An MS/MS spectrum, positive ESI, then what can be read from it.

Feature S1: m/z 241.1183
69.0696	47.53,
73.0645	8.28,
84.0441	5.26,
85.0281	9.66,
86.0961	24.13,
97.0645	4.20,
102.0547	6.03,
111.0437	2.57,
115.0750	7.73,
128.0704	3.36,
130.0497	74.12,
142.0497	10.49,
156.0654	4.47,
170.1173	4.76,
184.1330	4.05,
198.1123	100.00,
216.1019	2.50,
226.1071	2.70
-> Mass differences fit HNCO to 198.1123. Fragment formulas: 198.1123 C10H16NO3+, 142.0497 C6H8NO3+, 130.0497 C5H8NO3+, 86.0961 C5H12N+, 85.0281 C4H5O2+, 69.0696 C5H9+. Best ion formula, uncertain: C11H17N2O4+. It comes off at 2.4 min.

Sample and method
MS platform: Orbitrap Fusion Lumos
Study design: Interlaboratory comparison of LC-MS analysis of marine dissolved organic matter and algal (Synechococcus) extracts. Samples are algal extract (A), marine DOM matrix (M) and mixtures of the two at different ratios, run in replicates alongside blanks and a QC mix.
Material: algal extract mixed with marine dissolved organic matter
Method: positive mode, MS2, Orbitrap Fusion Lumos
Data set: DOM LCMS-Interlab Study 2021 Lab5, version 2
